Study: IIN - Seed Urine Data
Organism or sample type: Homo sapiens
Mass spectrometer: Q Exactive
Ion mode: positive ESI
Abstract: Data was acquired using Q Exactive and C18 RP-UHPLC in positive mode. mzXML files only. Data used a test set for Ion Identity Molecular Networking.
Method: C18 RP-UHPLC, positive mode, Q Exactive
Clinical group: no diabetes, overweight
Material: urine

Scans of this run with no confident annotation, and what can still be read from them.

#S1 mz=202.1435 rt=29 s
strong (>30%): 156.138 [C9H18NO+ loss of CH2O2]
medium (5-30%): 70.065 [C4H8N+] 71.061 86.096 [C5H12N+] 88.076 [C4H10NO+] 100.076 [C5H10NO+] 109.028 [C6H5O2+ loss of C4H15NO] 114.091 [C6H12NO+ loss of C4H8O2] 114.128 [C7H16N+ loss of C3H4O3] 116.974 127.039 132.077 132.969 139.086 150.980 157.076 184.097 202.143 [C10H20NO3+ precursor]
Identity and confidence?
Likely formula C10H19NO3 ([M+H]+, ion C10H20NO3+). Likely class: Carboxylic acids and derivatives.

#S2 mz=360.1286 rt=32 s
strong (>30%): 184.097 [C9H14NO3+]
medium (5-30%): 85.028 [C4H5O2+] 113.023 [C5H5O3+] 114.066 122.060 [C7H8NO+] 136.076 [C8H10NO+] 148.076 [C9H10NO+] 166.086 [C9H12NO2+] 189.087 360.129 [C15H22NO9+ precursor]
weak (<5%): 73.029 86.096 110.060 116.070 [C5H10NO2+] 130.050 131.034 141.018 185.100
Identity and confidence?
Likely formula C15H21NO9 ([M+H]+, ion C15H22NO9+). Likely class: Organooxygen compounds.

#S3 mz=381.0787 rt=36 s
strong (>30%): 205.047 [C9H10NaO4+]
medium (5-30%): 136.062 181.011 [C6H6NaO5+] 199.021 [C6H8NaO6+] 206.047 381.078 [C15H18NaO10+ precursor]
weak (<5%): 114.067 129.054
Identity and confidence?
Ion formula probably C15H18NaO10+.

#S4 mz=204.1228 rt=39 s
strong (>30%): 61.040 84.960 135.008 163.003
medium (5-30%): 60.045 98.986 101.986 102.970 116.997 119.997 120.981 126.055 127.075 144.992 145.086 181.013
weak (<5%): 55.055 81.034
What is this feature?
Ion formula probably C9H18NO4+. The call may need more than this one scan. Much of the strong signal is not assigned to this ion.

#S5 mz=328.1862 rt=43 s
strong (>30%): 196.144 [C10H18N3O+]
medium (5-30%): 95.060 [C5H7N2+] 112.087 [C5H10N3+] 178.134 [C10H16N3+] 328.186 [C15H26N3O5+ precursor]
weak (<5%): 85.028 166.050 197.148
Best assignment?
Likely formula C15H25N3O5 ([M+H]+, ion C15H26N3O5+).

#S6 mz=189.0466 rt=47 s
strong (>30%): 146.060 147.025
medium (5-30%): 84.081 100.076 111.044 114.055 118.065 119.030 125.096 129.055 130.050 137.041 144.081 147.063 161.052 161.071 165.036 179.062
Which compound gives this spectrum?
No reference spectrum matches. No formula scored well. Precursor loses CO to 161.052. Small ions: 130.050 C5H8NO3+, 129.055 C6H9O3+, 114.055 C5H8NO2+, 111.044 C6H7O2+.

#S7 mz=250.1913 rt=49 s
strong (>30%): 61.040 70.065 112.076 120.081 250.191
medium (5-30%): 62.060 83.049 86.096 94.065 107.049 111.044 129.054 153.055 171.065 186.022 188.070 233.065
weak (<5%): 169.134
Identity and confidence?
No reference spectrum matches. Tentative formulas, best first: C14H24N3O+ (64% of fragment height). Small ions: 120.081 C8H10N+, 112.076 C6H10NO+, 107.049 C7H7O+, 94.065 C6H8N+, 86.096 C5H12N+, 83.049 C5H7O+, 70.065 C4H8N+, 62.060 C2H8NO+. Possible markers: 120.081 (phenylalanine immonium), 70.065 (proline immonium).

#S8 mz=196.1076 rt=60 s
strong (>30%): 121.028 [C7H5O2+ loss of C2H9N3] 196.109 [C9H14N3O2+ precursor]
medium (5-30%): 61.040 70.065 [C4H8N+] 90.948 105.070 [C8H9+ loss of CH5N3O2] 111.044 [C6H7O2+ loss of C3H7N3] 120.044 [C7H6NO+ loss of C2H8N2O] 135.007 136.076 [C8H10NO+ loss of CH4N2O] 137.060 [C8H9O2+ loss of CH5N3] 137.071 [C7H9N2O+ loss of C2H5NO] 150.092 151.076 151.087 [C8H11N2O+ loss of CH3NO] 168.100 177.967 178.085
Best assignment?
Ion formula probably C9H14N3O2+.

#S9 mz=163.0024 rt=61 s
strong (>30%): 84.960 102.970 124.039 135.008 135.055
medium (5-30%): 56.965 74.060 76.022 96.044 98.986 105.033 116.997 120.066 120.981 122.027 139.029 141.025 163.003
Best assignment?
Reads as calcium adduct ion (CaC3H6N3ONa+).

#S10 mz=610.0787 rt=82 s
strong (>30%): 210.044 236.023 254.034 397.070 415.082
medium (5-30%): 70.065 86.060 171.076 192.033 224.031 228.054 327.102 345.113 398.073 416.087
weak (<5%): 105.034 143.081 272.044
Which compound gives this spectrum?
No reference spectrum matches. No formula scored well. Small ions: 171.076 C7H11N2O3+, 86.060 C4H8NO+, 70.065 C4H8N+. Possible markers: 70.065 (proline immonium).

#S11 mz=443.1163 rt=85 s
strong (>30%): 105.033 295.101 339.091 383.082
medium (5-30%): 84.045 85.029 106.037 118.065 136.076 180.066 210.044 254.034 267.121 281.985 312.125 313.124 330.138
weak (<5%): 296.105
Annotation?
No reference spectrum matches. No formula scored well. Small ions: 136.076 C8H10NO+, 118.065 C8H8N+, 85.029 C4H5O2+, 84.045 C4H6NO+.

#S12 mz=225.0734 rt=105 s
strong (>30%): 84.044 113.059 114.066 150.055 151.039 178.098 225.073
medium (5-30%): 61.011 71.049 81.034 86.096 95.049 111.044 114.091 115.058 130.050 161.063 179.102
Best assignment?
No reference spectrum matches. No formula scored well. Small ions: 130.050 C5H8NO3+, 114.066 C4H8N3O+, 111.044 C6H7O2+, 95.049 C6H7O+, 84.044 C4H6NO+, 81.034 C5H5O+, 71.049 C4H7O+. Possible markers: 84.044 (glutamate or glutamine fragment).

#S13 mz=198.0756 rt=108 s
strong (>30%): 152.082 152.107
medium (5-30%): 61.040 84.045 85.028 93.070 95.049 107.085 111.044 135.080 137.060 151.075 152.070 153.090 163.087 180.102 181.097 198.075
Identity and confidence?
Ion formula probably C9H12NO4+.

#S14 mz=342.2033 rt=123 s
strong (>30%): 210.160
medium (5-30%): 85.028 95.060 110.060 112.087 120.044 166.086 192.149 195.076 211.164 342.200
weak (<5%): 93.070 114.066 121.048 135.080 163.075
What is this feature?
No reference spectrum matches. Tentative formulas, best first: C16H28N3O5+ (95% of fragment height). Small ions: 112.087 C5H10N3+, 110.060 C6H8NO+, 95.060 C5H7N2+, 85.028 C4H5O2+.

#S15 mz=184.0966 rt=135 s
strong (>30%): 109.065 [C7H9O+ loss of C2H5NO2]
medium (5-30%): 81.070 [C6H9+] 107.085 [C8H11+ loss of CH3NO3] 125.107 126.091 [C7H12NO+ loss of C2H2O2] 149.096
weak (<5%): 79.054 93.070 110.068 121.101 138.091 143.118 167.107 181.051
What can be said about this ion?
Likely formula C9H13NO3 ([M+H]+, ion C9H14NO3+). Likely class: Carboxylic acids and derivatives.

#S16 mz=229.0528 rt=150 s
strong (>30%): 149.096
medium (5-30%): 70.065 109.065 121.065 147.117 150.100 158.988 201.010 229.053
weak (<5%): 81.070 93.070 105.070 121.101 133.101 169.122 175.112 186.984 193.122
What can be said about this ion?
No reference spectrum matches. Tentative formulas, best first: C10H13O4S+ (59% of fragment height). Precursor loses SO3 to 149.096. Small ions: 149.096 C10H13O+, 121.065 C8H9O+, 109.065 C7H9O+.

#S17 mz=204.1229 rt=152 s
strong (>30%): 84.960 86.096 [C5H12N+] 158.118 [C8H16NO2+ loss of CH2O2] 163.003
medium (5-30%): 60.045 [C2H6NO+] 98.987 101.986 102.970 107.086 [C8H11+ loss of CH7NO4] 116.997 119.997 132.102 [C6H14NO2+ loss of C3H4O2] 135.008 144.992 181.013
weak (<5%): 102.055 120.981 149.096
Best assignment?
The ion is C9H18NO4+. Likely class: Carboxylic acids and derivatives. This scan alone may not settle the call.

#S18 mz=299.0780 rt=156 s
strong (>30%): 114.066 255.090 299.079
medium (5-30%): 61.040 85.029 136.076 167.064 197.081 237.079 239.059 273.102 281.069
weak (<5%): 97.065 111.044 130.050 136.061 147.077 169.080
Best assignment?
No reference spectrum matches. No formula scored well. Small ions: 136.076 C8H10NO+, 114.066 C4H8N3O+, 85.029 C4H5O2+. Possible markers: 136.076 (tyrosine immonium).

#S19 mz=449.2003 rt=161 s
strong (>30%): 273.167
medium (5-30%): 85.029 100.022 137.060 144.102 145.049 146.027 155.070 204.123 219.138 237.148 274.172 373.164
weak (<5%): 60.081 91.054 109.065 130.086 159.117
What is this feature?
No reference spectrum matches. No formula scored well. Small ions: 155.070 C8H11O3+, 144.102 C7H14NO2+, 85.029 C4H5O2+.

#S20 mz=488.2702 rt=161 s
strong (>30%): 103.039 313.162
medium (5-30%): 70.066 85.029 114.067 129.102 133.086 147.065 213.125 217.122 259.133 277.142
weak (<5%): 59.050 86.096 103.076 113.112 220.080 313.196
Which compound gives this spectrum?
Ion formula probably C20H42NO12+. Much of the strong signal is not assigned to this ion.

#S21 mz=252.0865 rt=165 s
strong (>30%): 177.055 [C10H9O3+ loss of C2H5NO2]
medium (5-30%): 72.081 [C4H10N+] 81.070 [C6H9+] 107.049 [C7H7O+] 118.086 131.085 [C10H11+] 133.101 [C10H13+] 149.097 [C10H13O+] 171.117 177.091 [C11H13O2+ loss of CHNO3] 178.058 187.112 191.105 211.108 215.107 217.122 233.118 235.133
Best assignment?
Ion formula probably C12H14NO5+. Likely class: Carboxylic acids and derivatives.
Chance of each structure for C12H13NO5 [M+H]+: Prolipyrone C, CC(=CC(=O)NCC(=O)O)c1ccc(C)c(=O)o1, p=0.06 | N-feruloylglycine, COc1cc(C=CC(=O)NCC(=O)O)ccc1O, p=0.05 | other, p=0.89

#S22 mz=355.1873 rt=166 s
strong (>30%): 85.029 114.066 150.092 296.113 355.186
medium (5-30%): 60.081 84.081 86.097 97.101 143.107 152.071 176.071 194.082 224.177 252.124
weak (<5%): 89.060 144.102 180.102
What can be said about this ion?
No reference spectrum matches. Tentative formulas, best first: C18H23N6O2+ (93% of fragment height). Precursor loses C3H9N to 296.113. Small ions: 152.071 C8H10NO2+, 150.092 C9H12NO+, 143.107 C8H15O2+, 114.066 C4H8N3O+, 97.101 C7H13+, 86.097 C5H12N+, 85.029 C4H5O2+, 84.081 C5H10N+, 60.081 C3H10N+. Possible markers: 85.029 (the acylcarnitine marker).

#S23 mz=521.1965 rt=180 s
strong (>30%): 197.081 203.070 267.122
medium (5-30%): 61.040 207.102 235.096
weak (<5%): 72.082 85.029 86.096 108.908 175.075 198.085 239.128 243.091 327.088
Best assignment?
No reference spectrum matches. Tentative formulas, best first: C21H33N2O13+ (90% of fragment height). Assuming C21H33N2O13+: peaks explained: 267.122 C14H19O5+, 239.128 C13H19O4+, 235.096 C13H15O4+, 207.102 C12H15O3+, 203.070 C12H11O3+, 197.081 C10H13O4+, 85.029 C4H5O2+.

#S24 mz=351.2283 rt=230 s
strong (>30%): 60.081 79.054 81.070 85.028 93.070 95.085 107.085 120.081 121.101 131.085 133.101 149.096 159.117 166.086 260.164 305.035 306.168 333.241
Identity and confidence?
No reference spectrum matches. No formula scored well. Precursor loses C3H9NO2 to 260.164. Small ions: 159.117 C12H15+, 133.101 C10H13+, 131.085 C10H11+, 121.101 C9H13+, 120.081 C8H10N+, 107.085 C8H11+, 95.085 C7H11+, 93.070 C7H9+, 85.028 C4H5O2+, 81.070 C6H9+, 79.054 C6H7+, 60.081 C3H10N+. Possible markers: 120.081 (phenylalanine immonium), 85.028 (the acylcarnitine marker).

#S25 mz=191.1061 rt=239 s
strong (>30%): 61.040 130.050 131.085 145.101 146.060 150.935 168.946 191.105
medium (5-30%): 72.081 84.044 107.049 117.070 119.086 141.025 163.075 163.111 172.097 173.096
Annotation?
The ion is C12H15O2+. Much of the strong signal is not assigned to this ion.
